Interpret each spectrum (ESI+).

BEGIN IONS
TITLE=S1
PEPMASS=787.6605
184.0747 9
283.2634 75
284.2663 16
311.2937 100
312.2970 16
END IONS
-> [M+H]+ of C46H90O9; a weak lead is CCCCCCCCCCCCCCCCCC(=O)OCCOCCOCCOCCOCCOCCOC(=O)CCCCCCCCCCCCCCC or something close to it. RT 8.0 min.
Peak assignments: 311.2937 C20H39O2+; 283.2634 C18H35O2+
Ranked candidates for C46H90O9 [M+H]+: CCCCCCCCCCCCCCCCCC(=O)OCCOCCOCCOCCOCCOCCOC(=O)CCCCCCCCCCCCCCC, p=65%; none of these, p=35%

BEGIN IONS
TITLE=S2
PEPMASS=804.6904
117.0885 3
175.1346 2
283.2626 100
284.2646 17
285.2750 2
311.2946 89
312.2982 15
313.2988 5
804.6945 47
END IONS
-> [M+NH4]+ of C46H90O9; probably CCCCCCCCCCCCCCCCCC(=O)OCCOCCOCCOCCOCCOCCOC(=O)CCCCCCCCCCCCCCC or a near isomer. RT 8.1 min.
Peak assignments: 804.6945 C46H94NO9+ (precursor); 311.2946 C20H39O2+; 283.2626 C18H35O2+
Ranked candidates for C46H90O9 [M+NH4]+: CCCCCCCCCCCCCCCCCC(=O)OCCOCCOCCOCCOCCOCCOC(=O)CCCCCCCCCCCCCCC, p=73%; none of these, p=27%

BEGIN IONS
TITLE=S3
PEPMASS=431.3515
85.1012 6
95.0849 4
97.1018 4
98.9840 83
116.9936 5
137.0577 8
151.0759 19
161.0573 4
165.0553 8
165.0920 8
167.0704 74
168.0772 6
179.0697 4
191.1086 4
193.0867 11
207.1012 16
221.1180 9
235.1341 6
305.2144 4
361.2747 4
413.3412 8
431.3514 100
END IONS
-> Best ion formula, uncertain: C28H47O3+. A better scan would help confirm this. RT 8.1 min.
Peak assignments: 431.3514 C28H47O3+ (precursor); 413.3412 C28H45O2+ (H2O lost); 361.2747 C23H37O3+ (C5H10 lost); 235.1341 C14H19O3+ (C14H28 lost); 221.1180 C13H17O3+; 207.1012 C12H15O3+; 193.0867 C11H13O3+; 179.0697 C10H11O3+; 167.0704 C9H11O3+; 165.0553 C9H9O3+; 151.0759 C9H11O2+; 97.1018 C7H13+; 95.0849 C7H11+; 85.1012 C6H13+

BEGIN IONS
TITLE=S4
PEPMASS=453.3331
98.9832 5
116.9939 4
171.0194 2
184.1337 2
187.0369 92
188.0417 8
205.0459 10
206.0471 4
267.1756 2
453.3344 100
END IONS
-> Best ion formula, uncertain: C28H46NaO3+. RT 8.2 min.
Peak assignments: 453.3344 C28H46NaO3+ (precursor); 187.0369 C9H8NaO3+
Ranked candidates for C28H46O3 [M+Na]+: Cc1c(O)cc2c(c1C=O)OC(C)(CCCC(C)CCCC(C)CCCC(C)C)CC2, p=11%; Cc1cc(O)c(C=O)c2c1OC(C)(CCCC(C)CCCC(C)CCCC(C)C)CC2, p=10%; CC(=O)c1c(O)ccc2c1OC(C)(CCCC(C)CCCC(C)CCCC(C)C)CC2, p=6%; CC(=O)c1cc2c(cc1O)OC(C)(CCCC(C)CCCC(C)CCCC(C)C)CC2, p=4%; none of these, p=69%

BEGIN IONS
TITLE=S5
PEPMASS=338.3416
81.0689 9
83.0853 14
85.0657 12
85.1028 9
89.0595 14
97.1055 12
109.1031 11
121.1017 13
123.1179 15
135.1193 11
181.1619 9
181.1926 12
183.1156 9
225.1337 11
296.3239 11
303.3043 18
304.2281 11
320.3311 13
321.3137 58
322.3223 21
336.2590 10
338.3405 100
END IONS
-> Ion C22H44NO+, likely [M+H]+ of C22H43NO; structure open. RT 8.4 min.

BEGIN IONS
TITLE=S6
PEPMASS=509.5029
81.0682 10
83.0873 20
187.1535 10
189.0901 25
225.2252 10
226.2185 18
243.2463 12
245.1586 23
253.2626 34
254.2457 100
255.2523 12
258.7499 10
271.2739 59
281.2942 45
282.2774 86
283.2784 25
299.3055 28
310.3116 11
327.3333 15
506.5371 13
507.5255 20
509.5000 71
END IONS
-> The ion is C32H65N2O2+. A better scan would help confirm this. RT 8.6 min.

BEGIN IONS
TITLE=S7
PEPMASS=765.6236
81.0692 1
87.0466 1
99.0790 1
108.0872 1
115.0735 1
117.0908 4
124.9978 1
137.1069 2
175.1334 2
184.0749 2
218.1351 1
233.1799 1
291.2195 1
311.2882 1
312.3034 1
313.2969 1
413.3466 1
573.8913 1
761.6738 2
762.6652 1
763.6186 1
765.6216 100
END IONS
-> Unassigned. RT 8.6 min.

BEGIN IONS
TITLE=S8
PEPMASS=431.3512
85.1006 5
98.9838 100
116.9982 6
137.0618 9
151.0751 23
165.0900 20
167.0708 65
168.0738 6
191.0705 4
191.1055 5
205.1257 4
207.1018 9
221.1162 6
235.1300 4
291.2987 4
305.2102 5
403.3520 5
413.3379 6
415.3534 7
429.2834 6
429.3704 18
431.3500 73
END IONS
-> Best ion formula, uncertain: C28H47O3+. A better scan would help confirm this. RT 8.7 min.

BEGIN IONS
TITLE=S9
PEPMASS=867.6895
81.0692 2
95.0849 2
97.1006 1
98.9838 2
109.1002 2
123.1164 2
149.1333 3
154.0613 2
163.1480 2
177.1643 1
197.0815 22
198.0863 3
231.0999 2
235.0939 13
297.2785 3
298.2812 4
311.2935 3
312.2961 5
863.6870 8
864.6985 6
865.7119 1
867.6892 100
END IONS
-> Unassigned. RT 8.7 min.

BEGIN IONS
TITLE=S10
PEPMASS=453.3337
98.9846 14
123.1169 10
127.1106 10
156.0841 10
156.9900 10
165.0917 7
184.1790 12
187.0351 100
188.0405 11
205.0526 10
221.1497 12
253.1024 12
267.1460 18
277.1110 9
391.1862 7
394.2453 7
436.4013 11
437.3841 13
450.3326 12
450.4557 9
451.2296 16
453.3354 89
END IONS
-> Best ion formula, uncertain: C28H46NaO3+. This ion alone may not settle the call. RT 8.7 min.
Peak assignments: 453.3354 C28H46NaO3+ (precursor); 221.1497 C12H22NaO2+; 187.0351 C9H8NaO3+; 165.0917 C10H13O2+; 127.1106 C8H15O+; 123.1169 C9H15+

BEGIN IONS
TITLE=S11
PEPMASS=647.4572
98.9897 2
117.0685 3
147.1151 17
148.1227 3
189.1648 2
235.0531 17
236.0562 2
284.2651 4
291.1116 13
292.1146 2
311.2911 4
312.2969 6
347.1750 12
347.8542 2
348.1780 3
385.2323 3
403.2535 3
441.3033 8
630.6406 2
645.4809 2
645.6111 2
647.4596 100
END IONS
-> Best ion formula, uncertain: C42H64O3P+. A better scan would help confirm this. RT 8.8 min.

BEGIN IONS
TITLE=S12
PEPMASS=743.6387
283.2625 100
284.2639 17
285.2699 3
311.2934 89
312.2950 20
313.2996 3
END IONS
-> Best ion formula, uncertain: C44H87O8+. RT 8.8 min.
Peak assignments: 311.2934 C20H39O2+; 283.2625 C18H35O2+
Ranked candidates for C44H86O8 [M+H]+: CCCCCCCCCCCCCCCCCC(=O)OCCOCCOCCOCCOCCOC(=O)CCCCCCCCCCCCCCC, p=45%; none of these, p=55%

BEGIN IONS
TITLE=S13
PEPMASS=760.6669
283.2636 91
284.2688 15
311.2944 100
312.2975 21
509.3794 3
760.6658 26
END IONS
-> [M+NH4]+ of C44H86O8; a weak lead is CCCCCCCCCCCCCCCCCC(=O)OCCOCCOCCOCCOCCOC(=O)CCCCCCCCCCCCCCC or something close to it. Likely class: Glycerolipids. RT 8.9 min.
Peak assignments: 760.6658 C44H90NO8+ (precursor); 311.2944 C20H39O2+; 283.2636 C18H35O2+
Ranked candidates for C44H86O8 [M+NH4]+: CCCCCCCCCCCCCCCCCC(=O)OCCOCCOCCOCCOCCOC(=O)CCCCCCCCCCCCCCC, p=53%; none of these, p=47%

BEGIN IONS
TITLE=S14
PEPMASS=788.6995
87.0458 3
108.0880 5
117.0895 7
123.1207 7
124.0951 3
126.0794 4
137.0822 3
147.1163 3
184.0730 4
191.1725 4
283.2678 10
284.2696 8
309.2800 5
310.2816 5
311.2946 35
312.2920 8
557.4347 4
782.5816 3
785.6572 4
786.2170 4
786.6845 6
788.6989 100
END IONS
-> Best ion formula, uncertain: C46H94NO8+. This ion alone may not settle the call. RT 8.9 min.

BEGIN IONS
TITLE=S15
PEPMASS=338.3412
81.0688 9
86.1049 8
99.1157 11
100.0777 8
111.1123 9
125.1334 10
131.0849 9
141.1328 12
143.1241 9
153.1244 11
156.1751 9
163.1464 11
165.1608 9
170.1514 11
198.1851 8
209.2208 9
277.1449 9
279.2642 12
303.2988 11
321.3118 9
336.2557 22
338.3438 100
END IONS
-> The ion is C22H44NO+. A better scan would help confirm this. RT 8.9 min.

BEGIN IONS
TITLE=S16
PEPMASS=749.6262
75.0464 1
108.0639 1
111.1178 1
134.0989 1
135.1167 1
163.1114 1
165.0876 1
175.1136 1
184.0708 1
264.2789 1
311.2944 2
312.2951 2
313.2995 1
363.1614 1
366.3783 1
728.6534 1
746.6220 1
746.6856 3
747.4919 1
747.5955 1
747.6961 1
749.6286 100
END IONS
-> No annotation. RT 9.1 min.

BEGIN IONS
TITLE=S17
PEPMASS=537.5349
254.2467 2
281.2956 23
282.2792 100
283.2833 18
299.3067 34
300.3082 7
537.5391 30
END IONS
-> [M+H]+ of C34H68N2O2; a weak lead is N-[2-(hexadecanoylamino)ethyl]hexadecanamide, CCCCCCCCCCCCCCCC(=O)NCCNC(=O)CCCCCCCCCCCCCCC or something close to it. Likely class: Fatty Acyls. RT 9.2 min.
Peak assignments: 537.5391 C34H69N2O2+ (precursor); 299.3067 C18H39N2O+; 282.2792 C18H36NO+; 281.2956 C18H37N2+
Ranked candidates for C34H68N2O2 [M+H]+: N-[2-(hexadecanoylamino)ethyl]hexadecanamide, CCCCCCCCCCCCCCCC(=O)NCCNC(=O)CCCCCCCCCCCCCCC, p=68%; none of these, p=32%

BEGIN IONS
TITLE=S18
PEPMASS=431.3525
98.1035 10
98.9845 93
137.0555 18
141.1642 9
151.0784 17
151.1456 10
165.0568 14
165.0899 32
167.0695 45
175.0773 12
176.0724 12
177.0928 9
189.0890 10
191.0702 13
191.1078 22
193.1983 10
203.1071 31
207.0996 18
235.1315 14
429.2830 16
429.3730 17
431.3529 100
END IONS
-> Best ion formula, uncertain: C28H47O3+. RT 9.2 min.

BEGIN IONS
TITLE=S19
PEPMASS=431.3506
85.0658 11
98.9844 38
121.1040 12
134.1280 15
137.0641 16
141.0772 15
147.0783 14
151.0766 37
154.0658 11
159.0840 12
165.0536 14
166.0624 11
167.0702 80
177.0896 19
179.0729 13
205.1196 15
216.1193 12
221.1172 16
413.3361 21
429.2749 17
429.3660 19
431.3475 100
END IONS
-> Unassigned. RT 10.0 min.

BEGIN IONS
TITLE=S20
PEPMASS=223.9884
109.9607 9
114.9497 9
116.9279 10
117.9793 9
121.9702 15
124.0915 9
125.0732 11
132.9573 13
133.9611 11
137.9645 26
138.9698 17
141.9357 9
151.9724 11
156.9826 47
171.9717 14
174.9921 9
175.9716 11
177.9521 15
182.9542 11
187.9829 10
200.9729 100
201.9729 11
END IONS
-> Reads as inorganic or metal-containing ion. A better scan would help confirm this. RT 10.1 min.

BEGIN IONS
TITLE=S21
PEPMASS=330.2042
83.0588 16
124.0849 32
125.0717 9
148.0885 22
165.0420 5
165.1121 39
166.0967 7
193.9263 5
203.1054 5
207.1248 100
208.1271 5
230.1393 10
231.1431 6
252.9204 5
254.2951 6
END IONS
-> Unknown. RT 10.1 min.

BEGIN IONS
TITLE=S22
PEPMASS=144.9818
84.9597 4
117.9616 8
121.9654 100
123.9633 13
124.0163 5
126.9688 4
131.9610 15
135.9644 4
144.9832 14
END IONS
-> Reads as inorganic or metal-containing ion. RT 10.2 min.

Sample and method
Instrument: maXis
Run type: blank
Data set: AMG 500 09202016
